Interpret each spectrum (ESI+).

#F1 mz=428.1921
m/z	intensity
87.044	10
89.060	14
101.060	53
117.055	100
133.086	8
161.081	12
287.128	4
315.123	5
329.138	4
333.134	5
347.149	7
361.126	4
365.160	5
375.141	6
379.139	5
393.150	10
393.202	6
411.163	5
Ion C20H30NO9+, likely [M+NH4]+ of C20H26O9; structure open. A better scan would help confirm this. RT = 356 s.
Annotated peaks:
87.044: C4H7O2+
89.060: C4H9O2+
101.060: C5H9O2+
117.055: C5H9O3+
133.086: C6H13O3+
161.081: C7H13O4+
287.128: C17H19O4+
315.123: C18H19O5+
329.138: C19H21O5+ (CH9NO4 lost)
333.134: C18H21O6+ (C2H9NO3 lost)
347.149: C19H23O6+ (CH7NO3 lost)
365.160: C19H25O7+ (CH5NO2 lost)
379.139: C19H23O8+ (CH7NO lost)

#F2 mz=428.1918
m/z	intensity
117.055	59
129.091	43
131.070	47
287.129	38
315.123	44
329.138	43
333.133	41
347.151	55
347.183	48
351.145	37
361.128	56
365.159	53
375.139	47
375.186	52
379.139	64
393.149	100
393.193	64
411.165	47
Ion C20H30NO9+, likely [M+NH4]+ of C20H26O9; structure open. RT = 372 s.
Annotated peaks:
117.055: C5H9O3+
129.091: C7H13O2+
131.070: C6H11O3+
287.129: C17H19O4+
315.123: C18H19O5+
329.138: C19H21O5+ (CH9NO4 lost)
351.145: C18H23O7+ (C2H7NO2 lost)
361.128: C19H21O7+ (CH9NO2 lost)
365.159: C19H25O7+ (CH5NO2 lost)
379.139: C19H23O8+ (CH7NO lost)
411.165: C20H27O9+ (NH3 lost)

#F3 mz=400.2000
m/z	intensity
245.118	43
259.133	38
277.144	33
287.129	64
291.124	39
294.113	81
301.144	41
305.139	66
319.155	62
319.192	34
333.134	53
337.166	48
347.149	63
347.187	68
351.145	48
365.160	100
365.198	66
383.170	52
No annotation. RT = 375 s

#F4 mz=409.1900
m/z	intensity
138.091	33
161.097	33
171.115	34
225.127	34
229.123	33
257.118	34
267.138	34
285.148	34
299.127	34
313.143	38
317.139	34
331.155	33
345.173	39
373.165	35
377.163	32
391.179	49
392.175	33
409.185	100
Probably not a sample metabolite as such: calcium adduct ion, CaC17H36NO5Cl+. A better scan would help confirm this. RT = 385 s

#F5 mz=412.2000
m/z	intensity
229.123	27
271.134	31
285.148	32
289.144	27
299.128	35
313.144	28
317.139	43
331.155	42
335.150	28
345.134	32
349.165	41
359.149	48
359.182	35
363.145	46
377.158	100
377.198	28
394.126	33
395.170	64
Not annotated. RT = 392 s

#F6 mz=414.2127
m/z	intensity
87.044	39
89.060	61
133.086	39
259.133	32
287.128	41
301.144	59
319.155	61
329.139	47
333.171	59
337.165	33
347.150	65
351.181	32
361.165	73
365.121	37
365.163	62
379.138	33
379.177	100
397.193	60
Ion C20H32NO8+, likely [M+NH4]+ of C20H28O8; structure open. RT = 406 s.
Annotated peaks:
87.044: C4H7O2+
89.060: C4H9O2+
133.086: C6H13O3+
287.128: C17H19O4+
301.144: C18H21O4+
319.155: C18H23O5+ (C2H9NO3 lost)
329.139: C19H21O5+ (CH11NO3 lost)
333.171: C19H25O5+ (CH7NO3 lost)
337.165: C18H25O6+ (C2H7NO2 lost)
347.150: C19H23O6+ (CH9NO2 lost)
351.181: C19H27O6+ (CH5NO2 lost)
361.165: C20H25O6+ (2 H2O + NH3 lost)

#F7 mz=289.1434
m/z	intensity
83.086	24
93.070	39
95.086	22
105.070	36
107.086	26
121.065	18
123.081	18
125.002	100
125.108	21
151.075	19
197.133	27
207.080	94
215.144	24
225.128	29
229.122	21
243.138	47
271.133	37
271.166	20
Ion formula probably C17H21O4+. RT = 425 s.
Annotated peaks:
83.086: C6H11+
93.070: C7H9+
95.086: C7H11+
105.070: C8H9+
107.086: C8H11+
121.065: C8H9O+
123.081: C8H11O+
151.075: C9H11O2+
197.133: C15H17+ (C2H4O4 lost)
207.080: C15H11O+ (C2H10O3 lost)
215.144: C15H19O+ (C2H2O3 lost)
225.128: C16H17O+ (CH2O2 + H2O lost)
229.122: C15H17O2+ (C2H4O2 lost)
243.138: C16H19O2+ (CH2O2 lost)
271.133: C17H19O3+ (H2O lost)

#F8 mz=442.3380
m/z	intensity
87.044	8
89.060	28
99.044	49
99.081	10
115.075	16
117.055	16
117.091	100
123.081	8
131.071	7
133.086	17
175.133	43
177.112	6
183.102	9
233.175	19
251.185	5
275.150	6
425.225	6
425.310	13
[M+NH4]+ of C21H44O8; a weak lead is PPG (7), CC(O)COC(C)COC(C)COC(C)COC(C)COC(C)COC(C)CO or something close to it. RT = 426 s.
Possible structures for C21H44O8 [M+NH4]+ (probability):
PPG (7), CC(O)COC(C)COC(C)COC(C)COC(C)COC(C)COC(C)CO 0.08
OCCCOCCCOCCCOCCCOCCCOCCCOCCCO 0.03
not listed 0.89
Annotated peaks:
87.044: C4H7O2+
89.060: C4H9O2+
99.044: C5H7O2+
99.081: C6H11O+
115.075: C6H11O2+
117.055: C5H9O3+
117.091: C6H13O2+
123.081: C8H11O+
131.071: C6H11O3+
133.086: C6H13O3+
175.133: C9H19O3+
177.112: C8H17O4+
183.102: C10H15O3+
233.175: C12H25O4+
251.185: C12H27O5+
425.310: C21H45O8+ (NH3 lost)

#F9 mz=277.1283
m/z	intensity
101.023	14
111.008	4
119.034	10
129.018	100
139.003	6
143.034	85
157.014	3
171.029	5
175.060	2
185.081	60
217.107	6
Tentatively CCCCOC(=O)CC(O)(CC(=O)OC)C(=O)OC (C12H20O7, [M+H]+). Class: Carboxylic acids and derivatives. RT = 431 s.
Possible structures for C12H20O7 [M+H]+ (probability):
CCCCOC(=O)CC(O)(CC(=O)OC)C(=O)OC 0.50
not listed 0.50
Annotated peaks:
101.023: C4H5O3+
111.008: C5H3O3+
119.034: C4H7O4+
129.018: C5H5O4+
143.034: C6H7O4+
185.081: C9H13O4+ (C3H8O3 lost)
217.107: C10H17O5+ (C2H4O2 lost)

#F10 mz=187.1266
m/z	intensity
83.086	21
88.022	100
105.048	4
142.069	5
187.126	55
[M+H]+ of C9H18N2S, probably 3-cyclohexyl-1,1-dimethylthiourea, CN(C)C(=S)NC1CCCCC1. RT = 435 s.
Possible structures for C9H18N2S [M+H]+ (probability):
3-cyclohexyl-1,1-dimethylthiourea, CN(C)C(=S)NC1CCCCC1 0.76
not listed 0.24
Annotated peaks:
83.086: C6H11+
88.022: C3H6NS+ (C6H13N lost)
105.048: C3H9N2S+ (C6H10 lost)
142.069: C7H12NS+ (C2H7N lost)
187.126: C9H19N2S+ (precursor)

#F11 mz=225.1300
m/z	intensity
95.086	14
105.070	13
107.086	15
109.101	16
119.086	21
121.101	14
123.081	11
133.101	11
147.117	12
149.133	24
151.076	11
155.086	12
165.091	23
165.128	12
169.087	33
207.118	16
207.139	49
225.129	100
Fragments with one fitting formula: 165.128 C11H17O+, 149.133 C11H17+, 147.117 C11H15+, 133.101 C10H13+, 123.081 C8H11O+, 121.101 C9H13+, 119.086 C9H11+, 109.101 C8H13+, 107.086 C8H11+, 105.070 C8H9+, 95.086 C7H11+. RT = 436 s

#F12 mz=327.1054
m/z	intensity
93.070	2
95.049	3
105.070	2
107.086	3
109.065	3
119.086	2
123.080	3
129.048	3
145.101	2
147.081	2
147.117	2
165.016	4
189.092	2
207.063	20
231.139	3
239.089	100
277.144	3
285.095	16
Ion C13H20NaO8+, likely [M+Na]+ of C13H20O8; structure open. RT = 437 s.
Annotated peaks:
207.063: C9H12NaO4+
239.089: C10H16NaO5+ (C3H4O3 lost)
285.095: C11H18NaO7+ (C2H2O lost)

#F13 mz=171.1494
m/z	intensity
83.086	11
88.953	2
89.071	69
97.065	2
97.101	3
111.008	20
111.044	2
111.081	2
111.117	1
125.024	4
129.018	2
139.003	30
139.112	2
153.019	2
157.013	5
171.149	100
Ion C9H19N2O+, likely [M+H]+ of C9H18N2O; structure open. RT = 439 s.
Annotated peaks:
83.086: C6H11+ (C3H8N2O lost)
89.071: C3H9N2O+ (C6H10 lost)
97.101: C7H13+ (C2H6N2O lost)
171.149: C9H19N2O+ (precursor)

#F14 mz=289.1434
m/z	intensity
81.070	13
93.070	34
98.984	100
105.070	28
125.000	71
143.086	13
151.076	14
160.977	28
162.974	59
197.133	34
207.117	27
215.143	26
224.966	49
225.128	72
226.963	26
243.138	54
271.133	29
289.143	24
Ion formula probably C17H21O4+. RT = 442 s.
Annotated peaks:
81.070: C6H9+
93.070: C7H9+
105.070: C8H9+
143.086: C11H11+
151.076: C9H11O2+
197.133: C15H17+ (C2H4O4 lost)
207.117: C16H15+ (CH6O4 lost)
215.143: C15H19O+ (C2H2O3 lost)
225.128: C16H17O+ (CH2O2 + H2O lost)
243.138: C16H19O2+ (CH2O2 lost)
271.133: C17H19O3+ (H2O lost)
289.143: C17H21O4+ (precursor)

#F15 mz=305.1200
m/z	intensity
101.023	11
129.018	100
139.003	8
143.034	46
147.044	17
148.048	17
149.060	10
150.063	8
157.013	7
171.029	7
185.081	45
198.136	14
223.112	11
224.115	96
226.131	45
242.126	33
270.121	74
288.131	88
Fragments with one fitting formula: 101.023 C4H5O3+. RT = 443 s

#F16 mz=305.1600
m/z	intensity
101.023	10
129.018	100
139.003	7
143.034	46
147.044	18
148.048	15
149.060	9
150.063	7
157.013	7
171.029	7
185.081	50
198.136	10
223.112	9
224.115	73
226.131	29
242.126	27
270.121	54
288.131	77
Ion formula probably C14H25O7+. This spectrum alone may not be enough to confirm it. RT = 444 s

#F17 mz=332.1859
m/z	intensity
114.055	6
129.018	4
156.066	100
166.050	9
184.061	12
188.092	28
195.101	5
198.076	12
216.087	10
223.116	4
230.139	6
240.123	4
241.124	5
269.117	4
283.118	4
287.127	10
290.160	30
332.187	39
Ion formula probably C19H26NO4+. RT = 450 s.
Annotated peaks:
114.055: C5H8NO2+
156.066: C7H10NO3+
166.050: C8H8NO3+
184.061: C8H10NO4+
188.092: C8H14NO4+
195.101: C11H15O3+
198.076: C9H12NO4+
230.139: C11H20NO4+
240.123: C12H18NO4+ (C7H8 lost)
269.117: C17H17O3+ (C2H9NO lost)
287.127: C17H19O4+ (C2H7N lost)
332.187: C19H26NO4+ (precursor)

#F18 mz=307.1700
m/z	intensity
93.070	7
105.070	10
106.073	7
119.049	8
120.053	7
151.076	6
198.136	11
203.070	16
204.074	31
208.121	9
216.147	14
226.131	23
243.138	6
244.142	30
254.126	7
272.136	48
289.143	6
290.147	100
Fragments with one fitting formula: 151.076 C9H11O2+, 105.070 C8H9+, 93.070 C7H9+. RT = 451 s

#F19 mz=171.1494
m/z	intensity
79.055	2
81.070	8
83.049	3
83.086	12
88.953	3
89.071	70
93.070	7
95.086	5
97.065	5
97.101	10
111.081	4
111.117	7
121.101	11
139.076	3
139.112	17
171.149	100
Ion C9H19N2O+, likely [M+H]+ of C9H18N2O; structure open. RT = 452 s.
Possible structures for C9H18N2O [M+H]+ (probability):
3-Cyclohexyl-1,1-dimethylurea, CN(C)C(=O)NC1CCCCC1 0.19
not listed 0.81
Annotated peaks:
81.070: C6H9+ (C3H10N2O lost)
83.049: C5H7O+ (C4H12N2 lost)
83.086: C6H11+ (C3H8N2O lost)
89.071: C3H9N2O+ (C6H10 lost)
93.070: C7H9+ (C2H10N2O lost)
95.086: C7H11+ (C2H8N2O lost)
97.065: C6H9O+ (C3H10N2 lost)
97.101: C7H13+ (C2H6N2O lost)
111.081: C7H11O+ (C2H8N2 lost)
111.117: C8H15+ (CH4N2O lost)
171.149: C9H19N2O+ (precursor)

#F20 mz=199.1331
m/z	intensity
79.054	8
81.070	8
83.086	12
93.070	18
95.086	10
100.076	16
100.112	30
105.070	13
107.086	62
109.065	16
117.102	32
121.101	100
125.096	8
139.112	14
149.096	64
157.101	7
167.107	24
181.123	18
Ion C11H19O3+, likely [M+H]+ of C11H18O3; structure open. RT = 453 s.
Annotated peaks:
79.054: C6H7+
81.070: C6H9+
83.086: C6H11+
93.070: C7H9+
95.086: C7H11+
105.070: C8H9+ (C3H10O3 lost)
107.086: C8H11+ (C3H8O3 lost)
109.065: C7H9O+ (C4H10O2 lost)
121.101: C9H13+ (C2H6O3 lost)
125.096: C8H13O+ (C3H6O2 lost)
139.112: C9H15O+ (C2H4O2 lost)
149.096: C10H13O+ (CH6O2 lost)
167.107: C10H15O2+ (CH4O lost)
181.123: C11H17O2+ (H2O lost)

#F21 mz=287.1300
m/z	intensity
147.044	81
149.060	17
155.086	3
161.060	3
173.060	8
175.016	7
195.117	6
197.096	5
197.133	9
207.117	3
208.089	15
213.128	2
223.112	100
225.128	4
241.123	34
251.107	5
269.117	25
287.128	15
Ion formula probably C17H19O4+. RT = 456 s.
Annotated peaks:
147.044: C9H7O2+
149.060: C9H9O2+
173.060: C11H9O2+
195.117: C15H15+ (C2H4O4 lost)
197.096: C14H13O+ (C3H6O3 lost)
197.133: C15H17+ (C2H2O4 lost)
208.089: C15H12O+•
223.112: C16H15O+ (CH2O2 + H2O lost)
225.128: C16H17O+ (CH2O3 lost)
241.123: C16H17O2+ (CH2O2 lost)
251.107: C17H15O2+ (2 H2O lost)
269.117: C17H17O3+ (H2O lost)
287.128: C17H19O4+ (precursor)

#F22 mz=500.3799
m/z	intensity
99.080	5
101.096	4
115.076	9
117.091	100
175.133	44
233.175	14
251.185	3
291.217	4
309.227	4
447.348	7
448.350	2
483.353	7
[M+NH4]+ of C24H50O9, probably PPG (8), CC(O)COC(C)COC(C)COC(C)COC(C)COC(C)COC(C)COC(C)CO. Class: Organooxygen compounds. RT = 461 s.
Possible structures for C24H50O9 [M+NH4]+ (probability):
PPG (8), CC(O)COC(C)COC(C)COC(C)COC(C)COC(C)COC(C)COC(C)CO 0.77
OCCCOCCCOCCCOCCCOCCCOCCCOCCCOCCCO 0.05
CC(O)COC(C)COC(C)COC(C)COCC(C)OCC(C)OCC(C)OCC(C)O 0.04
not listed 0.14
Annotated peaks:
99.080: C6H11O+
115.076: C6H11O2+
117.091: C6H13O2+
175.133: C9H19O3+
233.175: C12H25O4+
483.353: C24H51O9+ (NH3 lost)

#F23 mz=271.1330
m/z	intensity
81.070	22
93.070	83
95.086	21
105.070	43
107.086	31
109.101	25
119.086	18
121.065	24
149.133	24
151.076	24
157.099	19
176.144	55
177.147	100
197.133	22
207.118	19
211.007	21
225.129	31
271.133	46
Ion formula C17H19O3+; adduct and structure open. RT = 463 s.
Annotated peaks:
81.070: C6H9+
93.070: C7H9+
95.086: C7H11+
105.070: C8H9+
107.086: C8H11+
109.101: C8H13+
119.086: C9H11+
121.065: C8H9O+
151.076: C9H11O2+
197.133: C15H17+ (C2H2O3 lost)
207.118: C16H15+ (CH2O2 + H2O lost)
225.129: C16H17O+ (CH2O2 lost)
271.133: C17H19O3+ (precursor)

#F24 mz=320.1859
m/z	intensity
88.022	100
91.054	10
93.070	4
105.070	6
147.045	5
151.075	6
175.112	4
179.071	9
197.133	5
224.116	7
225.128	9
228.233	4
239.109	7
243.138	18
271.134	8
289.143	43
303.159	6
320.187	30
Ion C18H26NO4+, likely [M+NH4]+ of C18H22O4; structure open. RT = 463 s

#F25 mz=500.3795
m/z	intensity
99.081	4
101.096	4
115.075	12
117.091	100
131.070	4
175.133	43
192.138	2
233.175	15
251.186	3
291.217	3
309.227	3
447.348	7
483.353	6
[M+NH4]+ of C24H50O9, probably PPG (8), CC(O)COC(C)COC(C)COC(C)COC(C)COC(C)COC(C)COC(C)CO. RT = 467 s.
Possible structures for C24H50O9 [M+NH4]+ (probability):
PPG (8), CC(O)COC(C)COC(C)COC(C)COC(C)COC(C)COC(C)COC(C)CO 0.77
OCCCOCCCOCCCOCCCOCCCOCCCOCCCOCCCO 0.05
CC(O)COC(C)COC(C)COC(C)COCC(C)OCC(C)OCC(C)OCC(C)O 0.04
not listed 0.14
Annotated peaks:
99.081: C6H11O+
115.075: C6H11O2+
117.091: C6H13O2+
131.070: C6H11O3+
175.133: C9H19O3+
233.175: C12H25O4+
483.353: C24H51O9+ (NH3 lost)

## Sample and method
Source given for the study: environmental samples
Acquired on: Q Exactive
Preparation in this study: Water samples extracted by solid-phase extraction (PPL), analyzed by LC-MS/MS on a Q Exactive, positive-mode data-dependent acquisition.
Extract: solid-phase extraction (PPL)
Material: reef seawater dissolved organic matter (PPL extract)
Setting: coral reef, Moorea
Title: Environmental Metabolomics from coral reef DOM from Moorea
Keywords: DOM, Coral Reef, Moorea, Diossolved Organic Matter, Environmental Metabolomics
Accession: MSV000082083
